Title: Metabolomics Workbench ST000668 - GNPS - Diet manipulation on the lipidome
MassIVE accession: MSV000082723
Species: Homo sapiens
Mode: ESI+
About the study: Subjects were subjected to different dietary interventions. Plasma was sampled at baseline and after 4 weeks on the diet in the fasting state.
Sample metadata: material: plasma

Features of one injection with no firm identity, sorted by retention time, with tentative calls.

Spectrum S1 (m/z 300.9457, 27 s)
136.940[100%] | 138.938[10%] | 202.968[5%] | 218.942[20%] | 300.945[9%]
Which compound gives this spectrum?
Likely inorganic or metal-containing ion. Confidence 0.80.

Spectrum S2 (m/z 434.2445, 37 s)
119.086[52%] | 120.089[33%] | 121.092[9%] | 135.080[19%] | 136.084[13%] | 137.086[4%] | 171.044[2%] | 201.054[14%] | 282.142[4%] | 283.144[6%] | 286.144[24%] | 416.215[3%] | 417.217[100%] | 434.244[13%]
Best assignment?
Mass differences fit NH3 to 417.217. By mass alone: 135.080 C9H11O+, 119.086 C9H11+. No confident formula. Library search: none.

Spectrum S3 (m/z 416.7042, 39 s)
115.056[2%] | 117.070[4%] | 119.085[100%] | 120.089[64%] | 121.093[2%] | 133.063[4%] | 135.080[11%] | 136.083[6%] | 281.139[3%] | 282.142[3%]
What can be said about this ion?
By mass alone: 135.080 C9H11O+, 119.085 C9H11+. No confident formula. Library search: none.

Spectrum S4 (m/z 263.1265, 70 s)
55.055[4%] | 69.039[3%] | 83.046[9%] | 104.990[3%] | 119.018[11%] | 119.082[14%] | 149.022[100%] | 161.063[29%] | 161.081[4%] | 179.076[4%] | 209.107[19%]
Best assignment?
Tentative composition C15H19O4+. May be an in-source fragment. Much of the strong signal is not assigned to this ion.

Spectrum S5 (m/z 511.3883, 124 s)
104.107[10%] "C5H14NO+" | 105.110[3%] | 124.999[4%] "C2H6O4P+" | 184.073[100%] "C5H15NO4P+" | 185.075[12%] | 327.287[4%] | 328.291[2%] | 492.340[12%] | 493.345[20%] | 509.722[2%]
What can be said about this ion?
C25H56N2O6P+; most likely C25H52NO6P as [M+NH4]+. No structure assigned. Confidence 0.74.

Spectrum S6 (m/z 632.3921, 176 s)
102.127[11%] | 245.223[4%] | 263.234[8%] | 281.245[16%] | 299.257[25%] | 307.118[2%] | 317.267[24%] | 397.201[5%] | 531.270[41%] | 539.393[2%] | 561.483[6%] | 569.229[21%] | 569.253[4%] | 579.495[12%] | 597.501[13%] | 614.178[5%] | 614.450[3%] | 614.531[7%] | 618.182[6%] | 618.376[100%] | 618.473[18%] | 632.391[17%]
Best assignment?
By mass alone: 102.127 C6H16N+. Candidate ion formulas, none certain: C39H54NO6+ (score 0.14, explains 56%). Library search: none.

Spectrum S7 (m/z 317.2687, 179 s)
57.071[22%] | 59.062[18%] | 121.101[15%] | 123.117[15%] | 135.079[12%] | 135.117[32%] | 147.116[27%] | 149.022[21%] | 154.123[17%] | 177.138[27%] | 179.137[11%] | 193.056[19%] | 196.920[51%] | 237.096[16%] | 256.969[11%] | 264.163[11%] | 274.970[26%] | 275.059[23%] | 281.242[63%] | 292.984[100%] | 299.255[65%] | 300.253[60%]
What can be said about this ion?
Tentative composition C18H37O4+. Much of the strong signal is not assigned to this ion.

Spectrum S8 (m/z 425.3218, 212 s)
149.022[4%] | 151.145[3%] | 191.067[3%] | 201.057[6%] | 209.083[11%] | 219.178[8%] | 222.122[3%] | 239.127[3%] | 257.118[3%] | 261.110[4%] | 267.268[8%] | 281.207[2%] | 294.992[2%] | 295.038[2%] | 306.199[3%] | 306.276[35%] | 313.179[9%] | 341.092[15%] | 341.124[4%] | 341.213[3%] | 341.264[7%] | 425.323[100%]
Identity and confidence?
Tentative composition C23H46NaO5+. Another ion of the same compound would help confirm this.

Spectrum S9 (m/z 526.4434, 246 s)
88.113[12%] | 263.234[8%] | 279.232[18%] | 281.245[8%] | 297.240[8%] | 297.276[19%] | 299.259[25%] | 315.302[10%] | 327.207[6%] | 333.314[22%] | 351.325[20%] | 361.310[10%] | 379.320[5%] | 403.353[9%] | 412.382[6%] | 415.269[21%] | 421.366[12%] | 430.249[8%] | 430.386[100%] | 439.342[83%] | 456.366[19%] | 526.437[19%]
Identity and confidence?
Candidate ion formulas, none certain: C31H60NO5+ (score 0.72, explains 74%). If C31H60NO5+: fragments: 456.366 C26H50NO5+, 439.342 C26H47O5+, 430.386 C25H52NO4+, 421.366 C27H49O3+, 379.320 C24H43O3+, 351.325 C23H43O2+, 333.314 C23H41O+, 299.259 C18H35O3+, 297.276 C19H37O2+, 297.240 C18H33O3+, 281.245 C18H33O2+, 279.232 C18H31O2+, 263.234 C18H31O+. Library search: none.

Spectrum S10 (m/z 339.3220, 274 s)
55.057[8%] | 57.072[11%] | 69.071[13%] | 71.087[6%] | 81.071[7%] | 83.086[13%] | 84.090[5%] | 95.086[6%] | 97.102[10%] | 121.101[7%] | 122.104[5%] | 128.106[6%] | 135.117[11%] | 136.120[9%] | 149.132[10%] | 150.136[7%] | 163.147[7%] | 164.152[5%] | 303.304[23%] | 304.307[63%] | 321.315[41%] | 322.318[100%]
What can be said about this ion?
C22H43O2+; most likely C22H42O2 as [M+H]+. No structure assigned.

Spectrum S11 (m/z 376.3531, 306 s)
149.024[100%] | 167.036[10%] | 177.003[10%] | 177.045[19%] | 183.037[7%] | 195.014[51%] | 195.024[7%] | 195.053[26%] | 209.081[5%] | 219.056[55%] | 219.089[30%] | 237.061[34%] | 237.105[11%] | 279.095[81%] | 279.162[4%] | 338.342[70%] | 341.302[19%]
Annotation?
Tentative composition C23H47NNaO+. Another ion of the same compound would help confirm this. Much of the strong signal is not assigned to this ion.

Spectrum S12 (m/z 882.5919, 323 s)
514.457[20%] | 638.448[32%] "C32H64NO11+" | 697.522[100%] | 822.511[4%] | 882.587[68%] "precursor"
Best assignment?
Probably Hex2Cer 34:2;O2, C46H85NO13, as [M+Na]+. Another ion of the same compound would help confirm this. Confidence 0.75.

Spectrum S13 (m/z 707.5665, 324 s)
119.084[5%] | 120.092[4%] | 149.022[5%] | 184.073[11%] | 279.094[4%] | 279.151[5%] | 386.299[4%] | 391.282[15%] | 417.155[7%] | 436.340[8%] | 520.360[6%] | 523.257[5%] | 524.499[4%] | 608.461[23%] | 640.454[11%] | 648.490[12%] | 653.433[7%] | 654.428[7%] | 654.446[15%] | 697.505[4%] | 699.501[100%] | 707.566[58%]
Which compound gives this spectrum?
Mass differences fit C3H9N to 648.490. By mass alone: 119.084 C9H11+. No confident formula. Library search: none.

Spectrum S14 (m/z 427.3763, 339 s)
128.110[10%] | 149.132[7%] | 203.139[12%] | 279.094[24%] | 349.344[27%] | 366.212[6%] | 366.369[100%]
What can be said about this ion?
The ion is C26H51O4+. A better scan would help confirm this.

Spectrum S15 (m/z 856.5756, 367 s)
184.072[25%] "C5H15NO4P+" | 185.075[3%] | 186.076[1%] | 705.577[48%] "C47H77O4+" | 706.537[3%] | 856.581[100%] "precursor"
Which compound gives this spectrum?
Tentative composition C50H83NO8P+. A better scan would help confirm this. Confidence 0.54.

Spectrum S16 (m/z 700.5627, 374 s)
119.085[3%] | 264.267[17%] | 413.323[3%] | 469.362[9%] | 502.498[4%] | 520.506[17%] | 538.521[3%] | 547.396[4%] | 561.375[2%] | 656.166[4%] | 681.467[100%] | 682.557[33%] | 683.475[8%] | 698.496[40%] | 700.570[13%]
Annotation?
Tentative composition C40H79NO6P+. Another ion of the same compound would help confirm this. Much of the strong signal is not assigned to this ion.

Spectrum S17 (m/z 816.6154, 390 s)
184.072[63%] "C5H15NO4P+" | 758.565[99%] "C42H81NO8P+" | 808.579[100%]
Which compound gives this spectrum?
Tentative composition C45H87NO9P+. A better scan would help confirm this. Confidence 0.57.

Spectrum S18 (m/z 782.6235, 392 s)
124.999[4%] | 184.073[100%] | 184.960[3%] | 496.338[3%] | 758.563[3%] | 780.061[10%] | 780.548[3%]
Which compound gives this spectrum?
Tentatively the lipid SM 40:4;O2 (C45H85N2O6P, [M+H]+). The selected precursor is its M+1 isotope peak. Confidence 0.59.

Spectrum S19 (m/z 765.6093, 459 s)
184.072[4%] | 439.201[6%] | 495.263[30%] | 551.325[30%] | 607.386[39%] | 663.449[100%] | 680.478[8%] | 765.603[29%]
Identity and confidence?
Tentative composition C41H86N2O8P+. A better scan would help confirm this. Much of the strong signal is not assigned to this ion.

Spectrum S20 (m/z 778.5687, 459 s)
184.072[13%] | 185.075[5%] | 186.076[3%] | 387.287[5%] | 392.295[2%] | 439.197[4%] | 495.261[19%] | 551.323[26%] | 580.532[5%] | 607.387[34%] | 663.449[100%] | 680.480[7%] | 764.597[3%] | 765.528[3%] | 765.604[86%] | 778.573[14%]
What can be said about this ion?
Tentative composition C45H81NO7P+. A better scan would help confirm this. Much of the strong signal is not assigned to this ion.

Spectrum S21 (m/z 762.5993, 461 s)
184.073[24%] "C5H15NO4P+" | 746.602[10%] | 750.554[3%] | 760.147[1%] | 762.596[100%] "precursor"
Identity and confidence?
C42H85NO8P+; most likely C42H84NO8P as [M+H]+. No structure assigned. Confidence 0.88.

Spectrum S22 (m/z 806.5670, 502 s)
149.059[3%] | 163.114[2%] | 184.072[22%] "C5H15NO4P+" | 205.121[2%] | 282.278[2%] | 413.263[10%] "C19H42O7P+" | 419.350[55%] "C27H47O3+" | 475.413[72%] "C31H55O3+" | 478.388[4%] "C29H52NO4+" | 531.475[8%] "C35H63O3+" | 548.501[51%] "C35H66NO3+" | 623.489[3%] | 648.628[10%] | 649.559[3%] | 666.566[3%] | 666.637[26%] | 713.344[2%] | 747.482[3%] | 788.635[3%] | 801.686[2%] | 802.689[2%] | 806.564[100%] "precursor"
Best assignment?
C46H81NO8P+; most likely C46H80NO8P as [M+H]+. No structure assigned. Likely class: Glycerophospholipids. Confidence 0.74.
